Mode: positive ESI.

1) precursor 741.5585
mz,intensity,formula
80.9457,15,
126.1335,14,
135.1134,11,C5H15N2O2+
146.9823,12,C4H4O4P+
152.0027,11,
158.1241,12,
184.0715,100,C5H15NO4P+
185.0789,19,C9H13O4+
189.1687,14,
215.8707,18,
264.2965,12,
304.0941,16,
325.2703,12,C20H37O3+
364.2887,12,
401.2438,11,
409.3719,12,
419.9204,12,
559.4758,11,
599.4935,21,
603.5436,24,
604.5356,15,
681.4550,14,
682.3010,12,
682.4732,14,C38H69NO7P+ (loss of C3H9N)
683.4919,14,
690.5037,12,
708.6479,11,
728.5345,12,
-> Tentative composition C41H78N2O7P+. A better scan would help confirm this. Confidence 0.51. It comes off at 9.4 min.

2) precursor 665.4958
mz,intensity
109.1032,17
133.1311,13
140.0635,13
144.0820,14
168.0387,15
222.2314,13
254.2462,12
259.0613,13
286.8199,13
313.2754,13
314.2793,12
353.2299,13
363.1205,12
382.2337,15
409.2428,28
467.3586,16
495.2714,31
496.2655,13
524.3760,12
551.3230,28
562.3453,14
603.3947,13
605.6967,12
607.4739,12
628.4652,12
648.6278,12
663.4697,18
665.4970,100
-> Tentative composition C35H71NO8P+. The selected precursor is its M+1 isotope peak. It comes off at 9.4 min.

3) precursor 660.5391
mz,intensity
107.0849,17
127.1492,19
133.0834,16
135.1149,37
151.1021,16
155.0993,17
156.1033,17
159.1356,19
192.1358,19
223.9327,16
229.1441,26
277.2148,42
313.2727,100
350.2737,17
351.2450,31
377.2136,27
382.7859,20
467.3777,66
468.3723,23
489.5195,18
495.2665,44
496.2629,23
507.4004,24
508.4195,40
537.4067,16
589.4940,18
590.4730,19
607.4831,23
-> No formula scored well. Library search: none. It comes off at 9.5 min.

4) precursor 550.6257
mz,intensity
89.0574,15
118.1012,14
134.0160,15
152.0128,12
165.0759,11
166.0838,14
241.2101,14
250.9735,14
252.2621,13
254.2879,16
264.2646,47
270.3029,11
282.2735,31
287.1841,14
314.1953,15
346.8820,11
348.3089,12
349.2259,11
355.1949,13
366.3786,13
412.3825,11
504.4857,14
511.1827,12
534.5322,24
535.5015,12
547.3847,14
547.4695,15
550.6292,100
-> Tentative composition C38H80N+. A better scan would help confirm this. Some main peaks are unassigned, so the spectrum may be mixed. It comes off at 10.0 min.

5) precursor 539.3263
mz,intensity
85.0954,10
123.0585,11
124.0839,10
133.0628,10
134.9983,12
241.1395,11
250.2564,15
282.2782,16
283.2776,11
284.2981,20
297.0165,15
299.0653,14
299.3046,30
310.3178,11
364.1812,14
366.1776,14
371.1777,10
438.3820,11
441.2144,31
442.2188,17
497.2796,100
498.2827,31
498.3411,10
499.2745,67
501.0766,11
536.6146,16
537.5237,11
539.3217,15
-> Tentative composition C31H49NaO4P+. Another ion of the same compound would help confirm this. It comes off at 10.4 min.

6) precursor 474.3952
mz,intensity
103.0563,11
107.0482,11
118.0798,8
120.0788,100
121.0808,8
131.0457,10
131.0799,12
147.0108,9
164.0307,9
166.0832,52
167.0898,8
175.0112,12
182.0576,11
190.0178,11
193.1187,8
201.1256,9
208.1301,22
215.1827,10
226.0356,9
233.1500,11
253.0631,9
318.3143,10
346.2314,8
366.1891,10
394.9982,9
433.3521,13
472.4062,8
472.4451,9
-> Ion C30H52NO3+, likely [M+H]+ of C30H51NO3; structure open. Some main peaks are unassigned, so the spectrum may be mixed. It comes off at 10.4 min.

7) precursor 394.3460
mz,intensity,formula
46.0558,4,
47.9351,3,
88.9787,4,
120.0537,4,
134.0946,50,C9H12N+
135.0973,6,
149.0206,4,
158.0596,4,
163.0951,3,
168.0342,4,
181.0210,3,
189.0162,3,
191.0331,3,
195.1405,3,
225.1190,4,
226.0983,4,
252.1783,3,
255.1195,3,
297.1467,3,
322.2480,5,
323.2632,12,
324.2683,6,
338.7376,4,
351.7422,4,
355.2487,3,
367.2663,3,
380.3104,3,
394.3459,100,precursor
-> Tentative composition C28H44N+. Likely class: Benzene and substituted derivatives. Confidence 0.65. It comes off at 10.6 min.
Candidates for C28H43N [M+H]+, with the chance of each: DODPA, CC(C)(C)CC(C)(C)c1ccc(Nc2ccc(C(C)(C)CC(C)(C)C)cc2)cc1, p=30%; CCC(C)CC(C)(C)c1ccc(Nc2ccc(C(C)(C)CC(C)(C)C)cc2)cc1, p=5%; something else, p=65%

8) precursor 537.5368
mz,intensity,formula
70.9967,7,
97.1013,11,C7H13+
101.0696,11,C4H9N2O+
133.8620,7,
160.0830,9,
200.8607,8,
208.8899,7,
232.7858,7,
242.2861,7,
253.0504,7,
265.2645,8,C17H33N2+
281.2929,28,C18H37N2+
282.2791,100,C18H36NO+
283.2833,32,
284.2790,8,
299.3031,19,C18H39N2O+
300.3042,7,
304.9727,7,
310.3053,10,
313.2944,9,
314.8198,7,
336.8123,10,
341.2962,8,
454.8068,9,
496.3709,9,
497.2837,7,
499.2811,7,
535.3368,7,
-> Tentative composition C34H69N2O2+. A better scan would help confirm this. Confidence 0.73. It comes off at 10.6 min.
Candidates for C34H68N2O2 [M+H]+, with the chance of each: N-[2-(hexadecanoylamino)ethyl]hexadecanamide, CCCCCCCCCCCCCCCC(=O)NCCNC(=O)CCCCCCCCCCCCCCC, p=24%; 2-hexyl-N-[2-(2-hexyldecanoylamino)ethyl]decanamide, CCCCCCCCC(CCCCCC)C(=O)NCCNC(=O)C(CCCCCC)CCCCCCCC, p=3%; something else, p=73%

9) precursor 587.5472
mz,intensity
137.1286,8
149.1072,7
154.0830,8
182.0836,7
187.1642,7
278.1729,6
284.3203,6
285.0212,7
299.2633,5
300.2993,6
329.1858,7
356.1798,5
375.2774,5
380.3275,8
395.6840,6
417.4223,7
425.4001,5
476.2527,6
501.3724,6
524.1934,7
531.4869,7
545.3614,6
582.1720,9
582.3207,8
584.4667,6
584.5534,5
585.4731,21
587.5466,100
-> Tentative composition C36H72N2NaO2+. Another ion of the same compound would help confirm this. It comes off at 10.7 min.

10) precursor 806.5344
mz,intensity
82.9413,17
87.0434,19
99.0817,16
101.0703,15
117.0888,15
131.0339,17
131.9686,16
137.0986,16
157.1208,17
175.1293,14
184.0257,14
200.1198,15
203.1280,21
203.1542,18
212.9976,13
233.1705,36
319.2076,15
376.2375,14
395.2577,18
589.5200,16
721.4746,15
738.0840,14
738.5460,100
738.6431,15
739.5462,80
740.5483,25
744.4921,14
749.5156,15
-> Fragments with one fitting formula: 101.0703 C4H9N2O+, 87.0434 C4H7O2+. No formula scored well. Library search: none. It comes off at 10.7 min.

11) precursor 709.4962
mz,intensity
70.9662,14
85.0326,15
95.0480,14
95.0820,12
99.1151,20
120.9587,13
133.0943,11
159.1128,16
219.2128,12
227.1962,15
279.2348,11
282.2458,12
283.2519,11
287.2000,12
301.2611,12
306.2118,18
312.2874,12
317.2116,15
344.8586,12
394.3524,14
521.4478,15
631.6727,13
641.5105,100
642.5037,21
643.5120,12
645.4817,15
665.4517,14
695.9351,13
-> Neutral losses: CH2O2 + H2O to 645.4817. Fragments with one fitting formula: 99.1151 C7H15+. No formula scored well. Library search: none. It comes off at 10.9 min.

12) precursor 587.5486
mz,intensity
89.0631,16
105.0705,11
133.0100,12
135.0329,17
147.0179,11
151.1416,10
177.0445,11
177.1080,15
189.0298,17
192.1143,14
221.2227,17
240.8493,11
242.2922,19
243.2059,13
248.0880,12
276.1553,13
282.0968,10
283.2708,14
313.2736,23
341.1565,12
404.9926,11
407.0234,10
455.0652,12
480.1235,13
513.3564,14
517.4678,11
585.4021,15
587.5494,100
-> Composition C36H72N2NaO2+; not identified further. Another ion of the same compound would help confirm this. It comes off at 11.1 min.

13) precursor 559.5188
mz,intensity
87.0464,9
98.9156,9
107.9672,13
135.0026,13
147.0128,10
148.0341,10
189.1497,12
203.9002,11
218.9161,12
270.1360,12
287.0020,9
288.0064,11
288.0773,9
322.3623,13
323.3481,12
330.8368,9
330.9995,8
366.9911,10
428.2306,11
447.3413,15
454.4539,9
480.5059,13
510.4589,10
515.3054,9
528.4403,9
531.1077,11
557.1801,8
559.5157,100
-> Tentative composition C34H68N2NaO2+. Another ion of the same compound would help confirm this. It comes off at 11.1 min.

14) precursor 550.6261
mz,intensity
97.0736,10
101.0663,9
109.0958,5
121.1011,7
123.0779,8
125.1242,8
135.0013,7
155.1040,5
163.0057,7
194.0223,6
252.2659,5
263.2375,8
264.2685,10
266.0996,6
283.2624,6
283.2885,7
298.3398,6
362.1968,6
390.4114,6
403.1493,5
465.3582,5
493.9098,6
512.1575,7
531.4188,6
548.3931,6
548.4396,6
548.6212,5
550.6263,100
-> Tentative composition C38H80N+. A better scan would help confirm this. It comes off at 11.2 min.

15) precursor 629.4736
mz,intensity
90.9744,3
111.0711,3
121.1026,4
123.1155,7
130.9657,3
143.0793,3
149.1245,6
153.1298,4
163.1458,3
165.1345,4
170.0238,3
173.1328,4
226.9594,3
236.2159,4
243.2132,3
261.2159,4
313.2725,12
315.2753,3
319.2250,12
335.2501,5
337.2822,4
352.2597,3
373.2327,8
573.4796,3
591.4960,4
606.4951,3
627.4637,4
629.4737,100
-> Tentative composition C37H66NaO6+. Another ion of the same compound would help confirm this. It comes off at 11.2 min.

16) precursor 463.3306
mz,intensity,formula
87.9744,9,
95.0842,9,C7H11+
122.0722,10,
124.0858,8,
148.0680,11,
210.1006,10,
235.0960,10,
239.0802,15,C14H11N2O2+
251.0818,100,C15H11N2O2+
252.0823,40,
252.1240,10,
277.1897,8,C16H25N2O2+
294.1367,10,
301.1445,9,
308.2997,8,
322.3445,9,
334.1716,8,
337.3442,9,
347.2039,9,
349.1884,10,C22H25N2O2+
350.1989,22,
351.2039,39,C22H27N2O2+
352.2169,16,
376.3650,10,
446.3203,9,
460.4828,8,
461.2595,9,
463.3280,24,precursor
-> Tentative composition C30H43N2O2+. Confidence 0.57. It comes off at 11.2 min.
Candidates for C30H42N2O2 [M+H]+, with the chance of each: 1,4-bis(2-ethylhexylamino)anthracene-9,10-dione, CCCCC(CC)CNc1ccc(NCC(CC)CCCC)c2c1C(=O)c1ccccc1C2=O, p=30%; 1,4-bis(octylamino)anthracene-9,10-dione, CCCCCCCCNc1ccc(NCCCCCCCC)c2c1C(=O)c1ccccc1C2=O, p=5%; something else, p=65%

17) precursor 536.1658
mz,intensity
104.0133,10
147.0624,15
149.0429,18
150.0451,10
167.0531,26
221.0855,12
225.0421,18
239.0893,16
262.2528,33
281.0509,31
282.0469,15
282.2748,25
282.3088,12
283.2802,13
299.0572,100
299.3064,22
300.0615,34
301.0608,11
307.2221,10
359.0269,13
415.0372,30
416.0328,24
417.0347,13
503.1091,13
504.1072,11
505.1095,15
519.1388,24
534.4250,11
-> Likely siloxane background ion. A better scan would help confirm this. Confidence 0.93. It comes off at 11.5 min.

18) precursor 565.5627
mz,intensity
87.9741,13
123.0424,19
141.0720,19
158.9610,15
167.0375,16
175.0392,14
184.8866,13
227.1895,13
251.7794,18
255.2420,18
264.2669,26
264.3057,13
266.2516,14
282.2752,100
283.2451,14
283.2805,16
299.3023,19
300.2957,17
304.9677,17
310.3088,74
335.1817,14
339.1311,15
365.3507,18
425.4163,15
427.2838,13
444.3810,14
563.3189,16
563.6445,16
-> Composition C36H73N2O2+; not identified further. A better scan would help confirm this. Some main peaks are unassigned, so the spectrum may be mixed. It comes off at 11.7 min.

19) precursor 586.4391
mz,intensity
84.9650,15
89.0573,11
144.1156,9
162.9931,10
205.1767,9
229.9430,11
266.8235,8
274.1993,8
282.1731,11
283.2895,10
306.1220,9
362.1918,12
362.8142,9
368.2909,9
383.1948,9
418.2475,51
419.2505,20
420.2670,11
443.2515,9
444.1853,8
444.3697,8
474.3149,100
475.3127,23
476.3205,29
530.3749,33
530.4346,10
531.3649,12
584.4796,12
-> Tentative composition C38H56N3O2+. A better scan would help confirm this. It comes off at 11.8 min.

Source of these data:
Source given for the study: Homo sapiens
Mass spectrometer: maXis
Preparation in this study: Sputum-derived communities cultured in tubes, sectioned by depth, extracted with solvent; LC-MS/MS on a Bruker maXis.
Treatment: untreated
Material: sputum culture section
Dataset: 3D WinCF Tubes
Keywords: cystic fibrosis
